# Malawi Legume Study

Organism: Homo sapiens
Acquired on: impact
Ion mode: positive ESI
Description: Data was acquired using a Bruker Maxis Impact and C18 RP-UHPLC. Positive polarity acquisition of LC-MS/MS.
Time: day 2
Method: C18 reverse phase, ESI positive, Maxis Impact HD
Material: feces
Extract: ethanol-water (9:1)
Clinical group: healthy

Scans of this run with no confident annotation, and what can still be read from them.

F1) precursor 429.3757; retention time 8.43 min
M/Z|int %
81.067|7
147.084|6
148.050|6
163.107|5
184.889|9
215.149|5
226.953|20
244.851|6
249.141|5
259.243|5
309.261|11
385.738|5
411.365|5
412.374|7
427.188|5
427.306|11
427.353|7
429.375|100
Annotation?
Tentative composition C29H49O2+. This scan alone may not settle the call.

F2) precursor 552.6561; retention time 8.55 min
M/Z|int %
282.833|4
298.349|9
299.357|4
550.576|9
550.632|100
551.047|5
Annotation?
Likely inorganic or metal-containing ion. This scan alone may not settle the call. (p = 0.51)

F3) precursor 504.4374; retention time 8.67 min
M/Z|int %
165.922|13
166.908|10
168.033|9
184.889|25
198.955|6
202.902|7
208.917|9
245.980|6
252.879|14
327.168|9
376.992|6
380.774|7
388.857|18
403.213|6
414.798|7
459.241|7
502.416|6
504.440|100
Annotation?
The ion is C30H59NNaO3+. Another ion of the same compound would help confirm this.

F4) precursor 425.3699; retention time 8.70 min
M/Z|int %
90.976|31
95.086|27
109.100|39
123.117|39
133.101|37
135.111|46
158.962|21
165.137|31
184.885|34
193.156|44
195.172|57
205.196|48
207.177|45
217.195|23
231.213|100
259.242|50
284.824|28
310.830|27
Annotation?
By mass alone: 133.101 C10H13+, 123.117 C9H15+, 95.086 C7H11+.

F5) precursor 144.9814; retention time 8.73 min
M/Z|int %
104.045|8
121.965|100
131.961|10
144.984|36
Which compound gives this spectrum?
Likely inorganic or metal-containing ion. (p = 0.80)

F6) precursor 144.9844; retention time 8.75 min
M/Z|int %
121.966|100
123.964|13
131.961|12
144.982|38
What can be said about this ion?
Tentative composition C5H2N2NaS+. This scan alone may not settle the call. Some main peaks are unassigned, so the spectrum may be mixed.

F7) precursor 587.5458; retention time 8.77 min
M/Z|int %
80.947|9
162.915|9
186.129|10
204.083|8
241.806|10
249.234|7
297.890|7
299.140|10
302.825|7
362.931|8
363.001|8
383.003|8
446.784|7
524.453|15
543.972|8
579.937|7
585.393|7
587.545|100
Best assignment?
Tentative composition C36H72N2NaO2+. Another ion of the same compound would help confirm this.

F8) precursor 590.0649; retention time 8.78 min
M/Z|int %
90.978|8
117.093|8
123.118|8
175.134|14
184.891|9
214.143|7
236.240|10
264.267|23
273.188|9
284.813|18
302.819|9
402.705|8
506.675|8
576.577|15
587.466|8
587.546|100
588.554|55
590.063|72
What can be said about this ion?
Likely inorganic or metal-containing ion. This scan alone may not settle the call. (p = 0.78)

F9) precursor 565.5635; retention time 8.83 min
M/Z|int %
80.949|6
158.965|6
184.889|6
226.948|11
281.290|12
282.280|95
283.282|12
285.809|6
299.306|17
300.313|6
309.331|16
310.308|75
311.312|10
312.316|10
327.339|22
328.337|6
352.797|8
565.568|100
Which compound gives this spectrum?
[M+H]+ of C36H72N2O2; a weak lead is N-[2-(hexadecanoylamino)ethyl]octadecanamide, CCCCCCCCCCCCCCCCCC(=O)NCCNC(=O)CCCCCCCCCCCCCCC or something close to it. This scan alone may not settle the call. (p = 0.56).
Peak assignments: 282.280 = C18H36NO+; 299.306 = C18H39N2O+; 310.308 = C20H40NO+; 327.339 = C20H43N2O+; 565.568 = C36H73N2O2+ precursor
Candidates for C36H72N2O2 [M+H]+, with the chance of each: N-[2-(hexadecanoylamino)ethyl]octadecanamide, CCCCCCCCCCCCCCCCCC(=O)NCCNC(=O)CCCCCCCCCCCCCCC, p=56%; something else, p=44%

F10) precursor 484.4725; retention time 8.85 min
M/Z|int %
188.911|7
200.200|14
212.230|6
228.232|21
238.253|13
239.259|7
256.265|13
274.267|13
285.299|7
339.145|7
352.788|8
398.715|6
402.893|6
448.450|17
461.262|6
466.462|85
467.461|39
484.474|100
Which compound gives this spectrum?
C30H62NO3+; most likely C30H61NO3 as [M+H]+. No structure assigned. (p = 0.88).
Peak assignments: 200.200 = C12H26NO+; 228.232 = C14H30NO+; 238.253 = C16H32N+; 256.265 = C16H34NO+; 448.450 = C30H58NO+ (2 H2O lost); 466.462 = C30H60NO2+ (H2O lost); 484.474 = C30H62NO3+ precursor

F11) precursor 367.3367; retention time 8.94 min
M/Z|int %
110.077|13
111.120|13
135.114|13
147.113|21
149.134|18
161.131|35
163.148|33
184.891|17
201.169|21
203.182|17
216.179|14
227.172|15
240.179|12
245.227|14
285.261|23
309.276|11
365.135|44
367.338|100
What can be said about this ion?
The ion is C27H43+. This scan alone may not settle the call. Some main peaks are unassigned, so the spectrum may be mixed.

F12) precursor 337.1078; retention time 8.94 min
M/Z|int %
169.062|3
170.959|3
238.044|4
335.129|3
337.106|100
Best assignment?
Tentative composition C18H18NaO5+. This scan alone may not settle the call.

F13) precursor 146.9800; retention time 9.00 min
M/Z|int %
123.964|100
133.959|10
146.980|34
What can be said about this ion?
Likely inorganic or metal-containing ion. (p = 0.80)

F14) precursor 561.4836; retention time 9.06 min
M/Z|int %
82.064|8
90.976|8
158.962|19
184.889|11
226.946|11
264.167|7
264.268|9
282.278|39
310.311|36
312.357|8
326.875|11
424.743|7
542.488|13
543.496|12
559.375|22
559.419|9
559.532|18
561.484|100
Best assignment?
Tentative composition C34H66NaO4+. Another ion of the same compound would help confirm this. Some main peaks are unassigned, so the spectrum may be mixed.

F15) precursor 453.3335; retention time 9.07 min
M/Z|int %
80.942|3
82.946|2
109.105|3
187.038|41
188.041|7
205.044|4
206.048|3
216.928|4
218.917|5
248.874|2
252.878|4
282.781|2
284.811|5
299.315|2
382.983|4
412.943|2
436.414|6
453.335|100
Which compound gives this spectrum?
Tentative composition C30H45O3+. This scan alone may not settle the call. (p = 0.79).
Peak assignments: 187.038 = C11H7O3+; 453.335 = C30H45O3+ precursor

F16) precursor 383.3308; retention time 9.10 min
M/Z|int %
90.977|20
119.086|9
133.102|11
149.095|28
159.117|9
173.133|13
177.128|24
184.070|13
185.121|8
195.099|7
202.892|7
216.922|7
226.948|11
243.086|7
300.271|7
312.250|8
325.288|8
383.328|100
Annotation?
By mass alone: 173.133 C13H17+, 159.117 C12H15+, 133.102 C10H13+, 119.086 C9H11+.

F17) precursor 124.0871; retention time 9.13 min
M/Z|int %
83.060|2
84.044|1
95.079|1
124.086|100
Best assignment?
The ion is C6H10N3+.

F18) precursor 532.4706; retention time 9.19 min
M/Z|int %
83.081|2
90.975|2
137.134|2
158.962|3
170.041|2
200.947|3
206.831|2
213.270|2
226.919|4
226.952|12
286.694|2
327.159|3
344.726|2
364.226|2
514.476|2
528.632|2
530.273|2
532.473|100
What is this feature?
The ion is C32H63NNaO3+. Another ion of the same compound would help confirm this.

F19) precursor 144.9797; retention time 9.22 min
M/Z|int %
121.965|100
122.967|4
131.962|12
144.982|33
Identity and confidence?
Likely inorganic or metal-containing ion. (p = 0.80)

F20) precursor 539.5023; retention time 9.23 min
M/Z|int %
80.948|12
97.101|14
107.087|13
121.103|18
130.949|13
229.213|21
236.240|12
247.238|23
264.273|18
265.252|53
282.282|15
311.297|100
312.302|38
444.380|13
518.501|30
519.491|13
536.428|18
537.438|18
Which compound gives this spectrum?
Tentative composition C34H67O4+. Some main peaks are unassigned, so the spectrum may be mixed.

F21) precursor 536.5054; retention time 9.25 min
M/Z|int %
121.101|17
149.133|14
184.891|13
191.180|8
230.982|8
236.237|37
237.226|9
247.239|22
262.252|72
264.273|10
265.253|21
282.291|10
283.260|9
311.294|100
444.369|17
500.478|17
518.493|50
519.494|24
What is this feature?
Tentative composition C34H66NO3+. (p = 0.87).
Peak assignments: 121.101 = C9H13+; 149.133 = C11H17+; 191.180 = C14H23+; 236.237 = C16H30N+; 262.252 = C18H32N+; 265.253 = C18H33O+; 311.294 = C20H39O2+; 518.493 = C34H64NO2+ (H2O lost)

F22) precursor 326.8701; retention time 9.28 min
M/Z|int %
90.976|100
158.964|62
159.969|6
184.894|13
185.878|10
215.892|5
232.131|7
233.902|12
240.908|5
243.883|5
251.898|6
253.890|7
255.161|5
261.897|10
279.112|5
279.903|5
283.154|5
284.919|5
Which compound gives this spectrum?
Likely inorganic or metal-containing ion. (p = 0.80)

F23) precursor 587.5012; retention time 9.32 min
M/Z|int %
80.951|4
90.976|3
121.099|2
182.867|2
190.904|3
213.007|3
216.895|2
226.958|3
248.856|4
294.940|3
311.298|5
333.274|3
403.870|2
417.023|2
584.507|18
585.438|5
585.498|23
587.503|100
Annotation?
Tentative composition C36H68NaO4+. This scan alone may not settle the call.

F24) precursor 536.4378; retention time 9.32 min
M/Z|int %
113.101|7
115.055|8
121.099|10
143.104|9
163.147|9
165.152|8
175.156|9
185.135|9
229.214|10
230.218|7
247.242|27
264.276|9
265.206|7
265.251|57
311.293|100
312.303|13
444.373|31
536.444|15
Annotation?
By mass alone: 115.055 C9H7+.

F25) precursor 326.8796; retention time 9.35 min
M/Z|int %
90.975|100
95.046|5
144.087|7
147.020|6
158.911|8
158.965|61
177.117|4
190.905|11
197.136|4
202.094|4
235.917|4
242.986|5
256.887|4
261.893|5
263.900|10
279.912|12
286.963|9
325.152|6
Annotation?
Likely inorganic or metal-containing ion. This scan alone may not settle the call. (p = 0.66)
